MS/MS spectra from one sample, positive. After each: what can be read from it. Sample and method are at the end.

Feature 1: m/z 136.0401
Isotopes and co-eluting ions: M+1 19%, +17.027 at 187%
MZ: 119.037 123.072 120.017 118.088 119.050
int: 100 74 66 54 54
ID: Tentative composition C7H6NO2+. This scan alone may not settle the call. Much of the strong signal is not assigned to this ion. It comes off at 1.4 min. Energy setting: 15.

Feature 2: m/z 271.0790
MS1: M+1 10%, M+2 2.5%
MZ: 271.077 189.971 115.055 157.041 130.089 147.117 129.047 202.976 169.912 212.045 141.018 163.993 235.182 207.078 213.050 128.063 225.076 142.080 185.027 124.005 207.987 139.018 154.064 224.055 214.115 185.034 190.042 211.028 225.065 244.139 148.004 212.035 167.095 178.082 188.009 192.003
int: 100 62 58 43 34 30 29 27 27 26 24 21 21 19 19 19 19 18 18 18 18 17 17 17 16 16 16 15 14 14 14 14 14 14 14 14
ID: Tentative composition C15H12NO4+. What was isolated is the M+1 isotope of that ion. It comes off at 3.0 min. Energy setting: 15.

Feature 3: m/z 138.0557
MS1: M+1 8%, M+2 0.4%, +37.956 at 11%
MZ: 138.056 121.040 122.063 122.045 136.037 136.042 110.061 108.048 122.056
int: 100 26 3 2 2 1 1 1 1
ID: Tentative composition C7H8NO2+. This scan alone may not settle the call. It comes off at 0.8 min. Energy setting: 15.

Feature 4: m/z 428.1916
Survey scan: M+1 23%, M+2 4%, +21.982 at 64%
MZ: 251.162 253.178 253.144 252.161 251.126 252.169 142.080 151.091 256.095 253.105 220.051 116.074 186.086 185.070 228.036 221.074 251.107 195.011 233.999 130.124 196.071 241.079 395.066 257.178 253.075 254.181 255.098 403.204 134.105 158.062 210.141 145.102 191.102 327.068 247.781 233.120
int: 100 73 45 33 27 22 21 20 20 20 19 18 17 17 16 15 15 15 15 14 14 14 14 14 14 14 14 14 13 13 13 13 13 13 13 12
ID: Losses from the precursor: C6H8O6 to 252.161. By mass alone: 145.102 C11H13+. It comes off at 2.5 min. Energy setting: 15.

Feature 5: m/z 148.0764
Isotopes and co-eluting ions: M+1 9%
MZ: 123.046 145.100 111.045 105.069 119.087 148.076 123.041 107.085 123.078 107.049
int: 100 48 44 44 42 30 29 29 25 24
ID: The ion is C9H10NO+. This scan alone may not settle the call. Much of the strong signal is not assigned to this ion. It comes off at 2.9 min. Energy setting: 15.

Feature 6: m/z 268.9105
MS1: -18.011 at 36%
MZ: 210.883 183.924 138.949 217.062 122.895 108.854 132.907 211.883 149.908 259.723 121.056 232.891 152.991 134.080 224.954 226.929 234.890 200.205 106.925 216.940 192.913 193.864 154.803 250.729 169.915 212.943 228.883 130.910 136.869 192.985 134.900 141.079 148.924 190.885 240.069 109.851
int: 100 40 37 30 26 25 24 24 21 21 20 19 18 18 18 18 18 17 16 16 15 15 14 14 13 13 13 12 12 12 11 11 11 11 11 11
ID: Losses from the precursor: 2 H2O to 232.891, C5H8O4 to 136.869. It comes off at 0.1 min. Energy setting: 15.

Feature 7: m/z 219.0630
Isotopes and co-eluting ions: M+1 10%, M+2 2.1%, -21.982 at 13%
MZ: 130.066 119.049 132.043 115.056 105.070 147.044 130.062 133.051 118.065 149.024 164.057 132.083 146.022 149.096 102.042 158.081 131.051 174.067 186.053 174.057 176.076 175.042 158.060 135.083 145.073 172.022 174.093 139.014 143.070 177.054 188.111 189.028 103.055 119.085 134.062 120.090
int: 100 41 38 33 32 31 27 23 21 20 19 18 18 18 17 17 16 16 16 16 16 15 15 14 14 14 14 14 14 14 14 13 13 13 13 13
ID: By mass alone: 119.085 C9H11+, 105.070 C8H9+, 103.055 C8H7+. It comes off at 2.2 min. Energy setting: 15.

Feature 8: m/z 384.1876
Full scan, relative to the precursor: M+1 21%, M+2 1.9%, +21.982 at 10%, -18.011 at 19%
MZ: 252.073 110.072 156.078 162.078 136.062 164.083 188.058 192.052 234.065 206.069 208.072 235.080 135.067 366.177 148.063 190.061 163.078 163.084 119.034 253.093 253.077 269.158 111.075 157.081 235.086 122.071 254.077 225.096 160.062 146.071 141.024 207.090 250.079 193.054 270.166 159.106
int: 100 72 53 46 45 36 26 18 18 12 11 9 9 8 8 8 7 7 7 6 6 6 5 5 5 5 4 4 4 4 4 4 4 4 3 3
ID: No annotation. It comes off at 1.1 min. Energy setting: 15.

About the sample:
Instrument: Waters SYNAPT G2-S
